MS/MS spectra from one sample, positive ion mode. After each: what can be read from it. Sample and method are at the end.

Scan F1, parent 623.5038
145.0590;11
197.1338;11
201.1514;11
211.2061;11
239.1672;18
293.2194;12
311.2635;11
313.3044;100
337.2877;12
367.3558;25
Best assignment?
The ion is C41H67O4+. This scan alone may not settle the call. Some main peaks are unassigned, so the spectrum may be mixed. RT 906 s.

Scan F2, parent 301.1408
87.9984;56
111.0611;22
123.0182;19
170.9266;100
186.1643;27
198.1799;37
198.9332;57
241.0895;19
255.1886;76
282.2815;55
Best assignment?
The ion is C16H22NaO4+. Another ion of the same compound would help confirm this. RT 880 s.

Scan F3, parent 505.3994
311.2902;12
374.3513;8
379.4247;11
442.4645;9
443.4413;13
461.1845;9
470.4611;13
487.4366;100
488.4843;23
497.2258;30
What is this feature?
Tentative composition C30H53N2O4+. This scan alone may not settle the call. Some main peaks are unassigned, so the spectrum may be mixed. RT 944 s.

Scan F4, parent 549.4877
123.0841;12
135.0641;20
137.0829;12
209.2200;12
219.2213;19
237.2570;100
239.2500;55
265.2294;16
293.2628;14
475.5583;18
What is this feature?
Tentative composition C35H65O4+. RT 927 s.

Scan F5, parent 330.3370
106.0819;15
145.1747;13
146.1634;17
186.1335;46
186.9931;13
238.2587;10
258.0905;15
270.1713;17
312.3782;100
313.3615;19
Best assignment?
Tentative composition C20H44NO2+. This scan alone may not settle the call. RT 866 s.

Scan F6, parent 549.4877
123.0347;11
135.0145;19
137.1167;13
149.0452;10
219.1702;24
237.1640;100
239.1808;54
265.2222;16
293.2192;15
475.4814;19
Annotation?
The ion is C35H65O4+. This scan alone may not settle the call. RT 919 s.

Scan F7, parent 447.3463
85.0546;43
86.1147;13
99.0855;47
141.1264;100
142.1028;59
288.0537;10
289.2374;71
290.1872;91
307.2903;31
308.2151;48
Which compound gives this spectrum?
Tentative composition C28H47O4+. This scan alone may not settle the call. RT 939 s.

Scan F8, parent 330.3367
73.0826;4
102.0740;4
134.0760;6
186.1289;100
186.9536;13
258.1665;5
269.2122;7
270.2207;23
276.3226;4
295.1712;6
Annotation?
Tentative composition C20H44NO2+. Some main peaks are unassigned, so the spectrum may be mixed. RT 908 s.

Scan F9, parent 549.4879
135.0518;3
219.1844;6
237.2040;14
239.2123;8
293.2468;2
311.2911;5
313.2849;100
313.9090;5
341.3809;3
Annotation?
The ion is C35H65O4+. This scan alone may not settle the call. Some main peaks are unassigned, so the spectrum may be mixed. RT 952 s.

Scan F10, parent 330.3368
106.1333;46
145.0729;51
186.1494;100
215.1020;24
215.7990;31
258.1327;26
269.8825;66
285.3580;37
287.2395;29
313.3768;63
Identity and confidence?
Tentative composition C20H44NO2+. This scan alone may not settle the call. RT 876 s.

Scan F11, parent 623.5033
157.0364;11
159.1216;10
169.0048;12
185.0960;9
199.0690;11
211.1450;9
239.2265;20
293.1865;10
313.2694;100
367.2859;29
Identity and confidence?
The ion is C41H67O4+. This scan alone may not settle the call. Some main peaks are unassigned, so the spectrum may be mixed. RT 915 s.

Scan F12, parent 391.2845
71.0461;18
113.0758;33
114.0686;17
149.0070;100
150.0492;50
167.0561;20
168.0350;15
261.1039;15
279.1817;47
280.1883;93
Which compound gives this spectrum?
Tentative composition C24H39O4+. This scan alone may not settle the call. Some main peaks are unassigned, so the spectrum may be mixed. RT 867 s.

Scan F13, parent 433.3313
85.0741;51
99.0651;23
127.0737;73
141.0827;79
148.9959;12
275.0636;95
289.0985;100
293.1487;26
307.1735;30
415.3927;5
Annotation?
Tentative composition C27H45O4+. This scan alone may not settle the call. Some main peaks are unassigned, so the spectrum may be mixed. RT 885 s.

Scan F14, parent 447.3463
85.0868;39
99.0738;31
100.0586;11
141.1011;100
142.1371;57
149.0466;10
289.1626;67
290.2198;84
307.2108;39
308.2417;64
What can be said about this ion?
Tentative composition C28H47O4+. This scan alone may not settle the call. Some main peaks are unassigned, so the spectrum may be mixed. RT 930 s.

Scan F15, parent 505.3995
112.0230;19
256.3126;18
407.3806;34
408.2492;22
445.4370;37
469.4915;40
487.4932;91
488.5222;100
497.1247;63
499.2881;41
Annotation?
Tentative composition C30H53N2O4+. This scan alone may not settle the call. Some main peaks are unassigned, so the spectrum may be mixed. RT 935 s.

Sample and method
Organism: Homo sapiens
Acquired on: LTQ Orbitrap Velos
Sample metadata: method: positive ion mode lipidomics, LC-MS/MS; material: cultured cells (lipid extract); treatment: vehicle (DMSO); time: 72 h; strain: Huh7 cell line
Data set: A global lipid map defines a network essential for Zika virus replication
